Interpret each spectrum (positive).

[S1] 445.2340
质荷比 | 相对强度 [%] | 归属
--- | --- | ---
250.1438 | 100 | C14H20NO3+
267.1703 | 69 | C14H23N2O3+
72.0811 | 58 | C4H10N+
137.0598 | 44 | C8H9O2+
445.2343 | 23 | C24H33N2O6+ (precursor)
179.0704 | 15 | C10H11O3+
86.0965 | 6 | C5H12N+
251.1471 | 6 | 
268.1734 | 6 | 
249.1595 | 6 | C14H21N2O2+
70.0655 | 4 | 
173.1286 | 3 | 
Call: [M+H]+ of C24H32N2O6; best candidate, uncertain: JBIR-94, COc1cc(CCC(=O)NCCCCNC(=O)CCc2ccc(O)c(OC)c2)ccc1O. RT 3.3 min.
Candidates for C24H32N2O6 [M+H]+, with the chance of each: JBIR-94, COc1cc(CCC(=O)NCCCCNC(=O)CCc2ccc(O)c(OC)c2)ccc1O: 70%; something else: 30%

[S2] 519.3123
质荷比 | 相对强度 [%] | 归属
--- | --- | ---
271.0600 | 100 | 
126.0221 | 53 | C2H8NO3S+
466.2624 | 30 | C25H40NO5S+ (loss of 2 H2O + NH3)
86.0966 | 24 | C5H12N+
70.0655 | 20 | C4H8N+
323.2373 | 19 | 
272.0633 | 14 | 
448.2532 | 11 | C25H38NO4S+ (loss of H9NO3)
281.2264 | 8 | C21H29+
72.0810 | 8 | C4H10N+
341.2479 | 7 | C23H33O2+
129.1023 | 6 | C6H13N2O+
120.0808 | 6 | C8H10N+
305.2271 | 6 | 
161.1327 | 5 | C12H17+
159.1170 | 5 | C12H15+
147.1167 | 5 | C11H15+
295.2415 | 5 | C22H31+
84.0809 | 4 | C5H10N+
104.0529 | 4 | C4H10NS+
299.2369 | 4 | 
467.2655 | 4 | 
484.2749 | 4 | 
199.1084 | 4 | 
173.1324 | 3 | 
Call: Ion C25H47N2O7S+, likely [M+NH4]+ of C25H43NO7S; structure open. A better scan would help confirm this. RT 3.4 min.
Candidates for C25H43NO7S [M+NH4]+, with the chance of each: CC(CC(=O)NCCS(=O)(=O)O)C1CCC2C3C(O)CC4CC(O)CCC4(C)C3CC(O)C12C: 12%; CC(CC(=O)NCCS(=O)(=O)O)C1CCC2C3C(O)C(O)C4CC(O)CCC4(C)C3CCC12C (in silico): 9%; CC12CCC(O)CC1CC(O)C1C2CC(O)C2(C)C(CCCC(=O)NCCS(=O)(=O)O)CCC12: 3%; something else: 76%

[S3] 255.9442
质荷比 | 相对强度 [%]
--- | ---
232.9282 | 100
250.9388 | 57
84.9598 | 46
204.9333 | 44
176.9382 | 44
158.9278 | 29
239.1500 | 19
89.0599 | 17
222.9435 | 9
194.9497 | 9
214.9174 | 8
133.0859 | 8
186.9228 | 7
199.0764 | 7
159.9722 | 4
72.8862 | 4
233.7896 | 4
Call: Reads as inorganic or metal-containing ion. RT 3.4 min.

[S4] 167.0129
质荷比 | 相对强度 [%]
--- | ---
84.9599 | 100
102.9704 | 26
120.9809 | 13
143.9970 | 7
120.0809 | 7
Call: Reads as inorganic or metal-containing ion. RT 3.4 min.

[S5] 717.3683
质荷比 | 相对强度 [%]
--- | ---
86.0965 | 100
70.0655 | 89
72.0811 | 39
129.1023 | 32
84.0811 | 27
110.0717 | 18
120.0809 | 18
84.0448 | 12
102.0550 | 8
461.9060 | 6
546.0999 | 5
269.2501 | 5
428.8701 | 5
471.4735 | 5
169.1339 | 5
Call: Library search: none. Formula: undetermined. Small ions: 129.1023 C6H13N2O+, 120.0809 C8H10N+, 102.0550 C4H8NO2+, 86.0965 C5H12N+, 84.0811 C5H10N+, 84.0448 C4H6NO+, 72.0811 C4H10N+, 70.0655 C4H8N+. RT 3.5 min.

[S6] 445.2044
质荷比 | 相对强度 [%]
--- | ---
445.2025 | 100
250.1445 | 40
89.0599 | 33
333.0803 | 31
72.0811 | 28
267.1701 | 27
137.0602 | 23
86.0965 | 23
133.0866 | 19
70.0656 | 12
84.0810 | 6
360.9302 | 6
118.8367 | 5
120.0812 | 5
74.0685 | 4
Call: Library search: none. Formula: undetermined. Small ions: 133.0866 C6H13O3+, 120.0812 C8H10N+, 89.0599 C4H9O2+, 86.0965 C5H12N+, 84.0810 C5H10N+, 72.0811 C4H10N+, 70.0656 C4H8N+. RT 3.5 min.

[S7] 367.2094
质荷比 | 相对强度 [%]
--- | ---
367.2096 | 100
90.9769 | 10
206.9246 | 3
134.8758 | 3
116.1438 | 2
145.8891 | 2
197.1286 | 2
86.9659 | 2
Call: Composition C18H32NaO6+; not identified further. This ion alone may not settle the call. RT 3.5 min.

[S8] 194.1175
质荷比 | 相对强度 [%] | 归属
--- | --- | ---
194.1177 | 100 | C11H16NO2+ (precursor)
135.0441 | 55 | C8H7O2+ (loss of C3H9N)
58.0656 | 18 | C3H8N+
107.0493 | 2 | C7H7O+ (loss of C4H9NO)
89.0599 | 2 | 
136.0473 | 2 | 
Call: [M]+ of C11H16NO2; best candidate, uncertain: (4-carboxyphenyl)methyl-trimethylazanium, C[N+](C)(C)Cc1ccc(C(=O)O)cc1. RT 3.5 min.
Candidates for C11H16NO2 [M]+, with the chance of each: (4-carboxyphenyl)methyl-trimethylazanium, C[N+](C)(C)Cc1ccc(C(=O)O)cc1: 58%; (3-carboxyphenyl)methyl-trimethylazanium, C[N+](C)(C)Cc1cccc(C(=O)O)c1: 6%; something else: 36%

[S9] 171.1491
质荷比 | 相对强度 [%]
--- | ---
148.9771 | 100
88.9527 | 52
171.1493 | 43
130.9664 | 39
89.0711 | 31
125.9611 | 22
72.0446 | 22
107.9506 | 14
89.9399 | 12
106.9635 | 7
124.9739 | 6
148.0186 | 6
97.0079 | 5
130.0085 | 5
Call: Ion formula probably C9H19N2O+. Much of the strong signal is not assigned to this ion. RT 3.5 min.

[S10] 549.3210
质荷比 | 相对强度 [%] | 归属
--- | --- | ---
126.0221 | 100 | C2H8NO3S+
86.0965 | 26 | C5H12N+
496.2707 | 23 | 
70.0655 | 21 | C4H8N+
478.2616 | 19 | C26H40NO5S+ (loss of H9NO3)
353.2479 | 18 | 
335.2370 | 17 | 
460.2514 | 14 | C26H38NO4S+ (loss of H11NO4)
72.0812 | 14 | C4H10N+
129.1020 | 11 | C6H13N2O+
371.2592 | 11 | C24H35O3+
208.0654 | 4 | 
159.1173 | 4 | C12H15+
317.2261 | 4 | 
84.0809 | 4 | 
95.0858 | 4 | 
479.2638 | 4 | 
120.0812 | 4 | 
229.1571 | 3 | 
175.1107 | 3 | 
432.1728 | 3 | 
336.2399 | 3 | 
238.9250 | 3 | 
464.2066 | 3 | 
Call: Ion C26H49N2O8S+, likely [M+NH4]+ of C26H45NO8S; structure open. A better scan would help confirm this. RT 3.5 min.
Candidates for C26H45NO8S [M+NH4]+, with the chance of each: CC(CC(O)C(=O)NCCS(=O)(=O)O)C1CC(O)C2C3C(O)CC4CC(O)CCC4(C)C3CCC12C: 11%; CC(CC(O)C(=O)NCCS(=O)(=O)O)C1CCC2C3C(O)C(O)C4CC(O)CCC4(C)C3CCC12C (in silico): 6%; something else: 83%

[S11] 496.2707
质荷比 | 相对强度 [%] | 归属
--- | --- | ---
126.0220 | 100 | C2H8NO3S+
70.0656 | 23 | C4H8N+
86.0965 | 22 | C5H12N+
120.0807 | 19 | C8H10N+
335.2375 | 16 | C24H31O+
129.1026 | 7 | 
353.2469 | 6 | C24H33O2+
72.0811 | 6 | C4H10N+
89.0598 | 6 | 
159.1163 | 6 | C12H15+
478.2578 | 5 | 
84.0812 | 4 | C5H10N+
317.2256 | 4 | C24H29+
147.1169 | 4 | 
145.1013 | 4 | 
121.1009 | 4 | 
306.7074 | 3 | 
183.1169 | 3 | 
175.1131 | 3 | 
133.0857 | 3 | 
157.1007 | 3 | 
119.0858 | 3 | 
105.0698 | 3 | 
197.1314 | 3 | 
Call: Ion C26H42NO6S+, likely [M+H]+ of C26H41NO6S; structure open. Class: Steroids and steroid derivatives. RT 3.5 min.

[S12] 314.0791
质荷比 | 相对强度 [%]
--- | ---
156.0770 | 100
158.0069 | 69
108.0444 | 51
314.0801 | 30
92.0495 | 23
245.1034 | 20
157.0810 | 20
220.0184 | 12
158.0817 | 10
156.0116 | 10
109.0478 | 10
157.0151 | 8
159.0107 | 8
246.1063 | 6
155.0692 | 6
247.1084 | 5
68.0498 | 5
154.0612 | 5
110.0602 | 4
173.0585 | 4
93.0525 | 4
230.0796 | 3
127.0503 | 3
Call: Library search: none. Formula: undetermined. Small ions: 158.0817 C7H12NO3+, 156.0770 C6H10N3O2+, 108.0444 C6H6NO+, 92.0495 C6H6N+. RT 3.6 min.

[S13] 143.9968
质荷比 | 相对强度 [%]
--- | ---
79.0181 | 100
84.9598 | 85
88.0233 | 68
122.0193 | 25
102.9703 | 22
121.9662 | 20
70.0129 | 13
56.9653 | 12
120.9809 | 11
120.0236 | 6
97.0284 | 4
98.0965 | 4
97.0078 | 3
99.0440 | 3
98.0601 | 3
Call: Reads as inorganic or metal-containing ion. A better scan would help confirm this. RT 3.6 min.

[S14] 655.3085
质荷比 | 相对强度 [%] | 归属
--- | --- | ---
120.0809 | 100 | C8H10N+
86.0966 | 64 | C5H12N+
262.1187 | 53 | C13H16N3O3+
177.1024 | 44 | C10H13N2O+
205.0974 | 44 | C11H13N2O2+
347.2091 | 21 | C18H27N4O3+
281.1135 | 18 | 
143.1180 | 16 | C7H15N2O+
245.1647 | 13 | C15H21N2O+
70.0655 | 13 | C4H8N+
375.2043 | 10 | 
273.1597 | 10 | C16H21N2O2+
129.1024 | 6 | C6H13N2O+
171.1129 | 5 | C8H15N2O2+
72.0812 | 5 | C4H10N+
329.1982 | 5 | C18H25N4O2+
84.0446 | 5 | C4H6NO+
494.2758 | 5 | 
318.1808 | 4 | C17H24N3O3+
84.0810 | 4 | C5H10N+
330.1829 | 4 | 
233.1654 | 4 | 
263.1228 | 4 | 
121.0843 | 4 | 
Call: Tentatively CC(C)CC(NC(=O)CNC(=O)C(Cc1ccccc1)NC(=O)CN)C(=O)NC(Cc1ccccc1)C(=O)NC(CC(=O)O)C(=O)O or a related isomer (C32H42N6O9, [M+H]+). RT 3.6 min.
Candidates for C32H42N6O9 [M+H]+, with the chance of each: CC(C)CC(NC(=O)CNC(=O)C(Cc1ccccc1)NC(=O)CN)C(=O)NC(Cc1ccccc1)C(=O)NC(CC(=O)O)C(=O)O: 35%; CCC(C)C(NC(=O)CNC(=O)C(Cc1ccccc1)NC(=O)CN)C(=O)NC(Cc1ccccc1)C(=O)NC(CC(=O)O)C(=O)O (in silico): 3%; something else: 62%

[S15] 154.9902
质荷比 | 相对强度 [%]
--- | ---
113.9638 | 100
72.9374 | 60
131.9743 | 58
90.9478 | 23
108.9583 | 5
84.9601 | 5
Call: Reads as inorganic or metal-containing ion. RT 3.6 min.

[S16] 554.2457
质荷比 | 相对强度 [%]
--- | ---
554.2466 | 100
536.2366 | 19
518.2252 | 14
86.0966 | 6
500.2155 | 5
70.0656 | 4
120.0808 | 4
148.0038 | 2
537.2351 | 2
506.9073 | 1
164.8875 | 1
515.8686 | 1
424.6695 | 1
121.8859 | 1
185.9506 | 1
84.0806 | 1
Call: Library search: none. Ranked ion formulas (unconfirmed): C23H40NO14+ (72% of fragment height); C34H37NO4P+ (72% of fragment height). The first would be C23H39NO14 as [M+H]+. Assuming C23H40NO14+: main product ions: 536.2366 C23H38NO13+, 518.2252 C23H36NO12+, 500.2155 C23H34NO11+, 120.0808 C8H10N+, 86.0966 C5H12N+, 84.0806 C5H10N+, 70.0656 C4H8N+. Neutral losses: H2O to 536.2366, 2 H2O to 518.2252, 3 H2O to 500.2155. RT 3.7 min.
